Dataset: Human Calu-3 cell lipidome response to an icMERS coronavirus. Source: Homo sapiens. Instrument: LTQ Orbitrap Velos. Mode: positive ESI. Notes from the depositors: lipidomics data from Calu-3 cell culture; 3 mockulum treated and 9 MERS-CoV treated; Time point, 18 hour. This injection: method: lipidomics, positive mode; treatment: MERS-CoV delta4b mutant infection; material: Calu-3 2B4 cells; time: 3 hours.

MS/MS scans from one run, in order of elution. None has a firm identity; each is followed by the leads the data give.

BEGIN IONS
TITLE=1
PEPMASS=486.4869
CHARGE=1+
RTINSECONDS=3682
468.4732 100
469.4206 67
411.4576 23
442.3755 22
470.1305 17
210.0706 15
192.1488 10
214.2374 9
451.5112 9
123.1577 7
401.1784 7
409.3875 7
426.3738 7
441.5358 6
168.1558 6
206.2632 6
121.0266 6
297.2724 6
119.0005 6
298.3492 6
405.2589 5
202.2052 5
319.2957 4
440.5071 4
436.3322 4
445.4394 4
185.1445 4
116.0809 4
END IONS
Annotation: Tentative composition C30H64NO3+.

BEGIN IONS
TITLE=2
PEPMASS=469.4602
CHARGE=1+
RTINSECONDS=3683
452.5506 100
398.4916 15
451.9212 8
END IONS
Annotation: Tentative composition C30H61O3+. This scan alone may not settle the call. Much of the strong signal is not assigned to this ion.

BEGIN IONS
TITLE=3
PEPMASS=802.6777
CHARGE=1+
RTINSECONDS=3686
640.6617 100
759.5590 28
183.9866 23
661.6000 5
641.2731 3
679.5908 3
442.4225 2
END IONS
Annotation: Tentatively the lipid HexCer 40:0;O3 (C46H91NO9, [M+H]+). This scan alone may not settle the call.
Annotated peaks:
- 640.6617 = C41H86NO3+
- 661.6000 = C39H81O7+

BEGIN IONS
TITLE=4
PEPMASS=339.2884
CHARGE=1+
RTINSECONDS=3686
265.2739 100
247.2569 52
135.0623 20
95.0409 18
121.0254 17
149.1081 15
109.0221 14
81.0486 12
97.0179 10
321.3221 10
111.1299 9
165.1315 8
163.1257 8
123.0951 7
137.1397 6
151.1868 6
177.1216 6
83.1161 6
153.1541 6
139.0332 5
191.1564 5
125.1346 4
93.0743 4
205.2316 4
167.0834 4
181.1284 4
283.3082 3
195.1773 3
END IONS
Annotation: The ion is C21H39O3+. This scan alone may not settle the call.

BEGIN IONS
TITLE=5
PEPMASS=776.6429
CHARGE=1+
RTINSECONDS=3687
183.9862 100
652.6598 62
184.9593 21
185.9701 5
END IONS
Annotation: Tentative composition C44H89NO7P+. The selected precursor is its M+2 isotope peak.

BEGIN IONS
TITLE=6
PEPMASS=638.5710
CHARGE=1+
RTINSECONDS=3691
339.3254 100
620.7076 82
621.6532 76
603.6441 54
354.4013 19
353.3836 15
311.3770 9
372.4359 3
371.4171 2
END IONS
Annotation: The ion is C39H76NO5+. This scan alone may not settle the call. Much of the strong signal is not assigned to this ion.

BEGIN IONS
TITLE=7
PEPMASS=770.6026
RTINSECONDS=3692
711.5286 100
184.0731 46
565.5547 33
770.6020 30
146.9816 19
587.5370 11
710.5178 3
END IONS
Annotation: Tentative composition C42H86NNaO7P+. Class: Glycerophospholipids.
Annotated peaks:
- 146.9816 = C2H5NaO4P+
- 565.5547 = C37H73O3+
- 711.5286 = C39H77NaO7P+
- 770.6020 = C42H86NNaO7P+ precursor

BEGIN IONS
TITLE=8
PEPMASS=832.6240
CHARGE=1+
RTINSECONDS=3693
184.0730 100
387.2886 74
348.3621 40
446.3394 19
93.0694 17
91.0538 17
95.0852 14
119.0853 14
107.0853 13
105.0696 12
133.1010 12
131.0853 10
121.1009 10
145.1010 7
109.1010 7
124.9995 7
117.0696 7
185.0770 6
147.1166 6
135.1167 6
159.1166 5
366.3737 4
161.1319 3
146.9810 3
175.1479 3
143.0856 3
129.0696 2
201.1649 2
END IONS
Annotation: Tentative composition C49H87NO7P+. This scan alone may not settle the call.
Annotated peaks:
- 91.0538 = C7H7+
- 93.0694 = C7H9+
- 95.0852 = C7H11+
- 105.0696 = C8H9+
- 107.0853 = C8H11+
- 109.1010 = C8H13+
- 117.0696 = C9H9+
- 119.0853 = C9H11+
- 121.1009 = C9H13+
- 124.9995 = C2H6O4P+
- 131.0853 = C10H11+
- 133.1010 = C10H13+
- 135.1167 = C10H15+
- 145.1010 = C11H13+
- 147.1166 = C11H15+
- 159.1166 = C12H15+
- 184.0730 = C5H15NO4P+
- 348.3621 = C24H46N+
- 366.3737 = C24H48NO+
- 387.2886 = C25H39O3+

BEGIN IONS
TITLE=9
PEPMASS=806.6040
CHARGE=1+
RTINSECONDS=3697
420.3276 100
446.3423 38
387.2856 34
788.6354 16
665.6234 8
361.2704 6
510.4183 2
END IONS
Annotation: The ion is C47H85NO7P+. This scan alone may not settle the call.

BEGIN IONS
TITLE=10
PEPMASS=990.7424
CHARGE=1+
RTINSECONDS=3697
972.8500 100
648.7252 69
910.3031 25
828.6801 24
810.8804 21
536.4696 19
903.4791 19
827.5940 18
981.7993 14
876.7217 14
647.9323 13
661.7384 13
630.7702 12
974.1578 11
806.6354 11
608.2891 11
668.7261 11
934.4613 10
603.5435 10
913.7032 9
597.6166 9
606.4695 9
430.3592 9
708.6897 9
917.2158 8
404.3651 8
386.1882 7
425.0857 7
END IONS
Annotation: Tentative composition C54H104NO14+. This ion alone may not settle the call.

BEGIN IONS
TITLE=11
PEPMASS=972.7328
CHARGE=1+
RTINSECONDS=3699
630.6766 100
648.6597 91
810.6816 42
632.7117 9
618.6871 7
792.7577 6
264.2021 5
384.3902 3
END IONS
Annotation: The ion is C54H102NO13+. This scan alone may not settle the call.

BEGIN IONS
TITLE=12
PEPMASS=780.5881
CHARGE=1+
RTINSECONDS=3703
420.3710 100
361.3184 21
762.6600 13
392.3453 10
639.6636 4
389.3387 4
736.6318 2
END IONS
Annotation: The ion is C45H83NO7P+. Class: Glycerophospholipids. This scan alone may not settle the call.

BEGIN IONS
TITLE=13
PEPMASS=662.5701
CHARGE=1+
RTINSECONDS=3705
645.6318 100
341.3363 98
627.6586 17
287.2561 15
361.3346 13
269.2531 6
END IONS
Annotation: Tentative composition C41H76NO5+. This scan alone may not settle the call. Much of the strong signal is not assigned to this ion.

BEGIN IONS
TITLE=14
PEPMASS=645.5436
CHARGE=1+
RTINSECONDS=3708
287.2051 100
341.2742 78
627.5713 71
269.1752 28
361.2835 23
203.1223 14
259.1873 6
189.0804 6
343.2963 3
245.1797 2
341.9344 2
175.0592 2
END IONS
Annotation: Tentative composition C41H73O5+. This scan alone may not settle the call. Much of the strong signal is not assigned to this ion.

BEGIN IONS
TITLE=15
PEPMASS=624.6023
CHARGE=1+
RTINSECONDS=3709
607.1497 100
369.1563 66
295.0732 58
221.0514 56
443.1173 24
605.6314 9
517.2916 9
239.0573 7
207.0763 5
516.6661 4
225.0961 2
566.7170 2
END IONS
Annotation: Reads as siloxane background ion. This scan alone may not settle the call.

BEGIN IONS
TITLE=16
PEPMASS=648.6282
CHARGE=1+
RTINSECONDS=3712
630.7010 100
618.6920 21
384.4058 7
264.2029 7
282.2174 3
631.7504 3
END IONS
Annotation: The ion is C42H82NO3+. This scan alone may not settle the call. Much of the strong signal is not assigned to this ion.

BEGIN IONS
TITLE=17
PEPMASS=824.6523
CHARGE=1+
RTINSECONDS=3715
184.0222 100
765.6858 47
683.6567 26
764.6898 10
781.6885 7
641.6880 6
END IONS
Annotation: Tentative composition C48H91NO7P+. This scan alone may not settle the call.

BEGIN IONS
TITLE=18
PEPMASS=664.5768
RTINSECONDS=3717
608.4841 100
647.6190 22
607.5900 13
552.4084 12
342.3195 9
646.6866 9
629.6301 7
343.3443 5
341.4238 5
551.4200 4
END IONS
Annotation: Tentative composition C41H76NO5+. The selected precursor is its M+2 isotope peak.

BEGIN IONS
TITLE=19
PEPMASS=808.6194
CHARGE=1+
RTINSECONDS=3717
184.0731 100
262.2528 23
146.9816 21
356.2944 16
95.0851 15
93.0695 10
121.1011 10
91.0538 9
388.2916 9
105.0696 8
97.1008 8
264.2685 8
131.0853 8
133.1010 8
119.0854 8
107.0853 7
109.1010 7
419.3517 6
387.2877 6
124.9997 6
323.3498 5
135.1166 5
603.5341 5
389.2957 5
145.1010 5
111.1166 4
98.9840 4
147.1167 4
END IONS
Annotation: Tentative composition C47H87NO7P+.
Annotated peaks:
- 91.0538 = C7H7+
- 93.0695 = C7H9+
- 95.0851 = C7H11+
- 97.1008 = C7H13+
- 105.0696 = C8H9+
- 107.0853 = C8H11+
- 109.1010 = C8H13+
- 111.1166 = C8H15+
- 119.0854 = C9H11+
- 121.1011 = C9H13+
- 124.9997 = C2H6O4P+
- 131.0853 = C10H11+
- 133.1010 = C10H13+
- 135.1166 = C10H15+
- 145.1010 = C11H13+
- 184.0731 = C5H15NO4P+
- 262.2528 = C18H32N+
- 264.2685 = C18H34N+
- 356.2944 = C24H38NO+
- 387.2877 = C25H39O3+
- 419.3517 = C27H47O3+
- 603.5341 = C39H71O4+
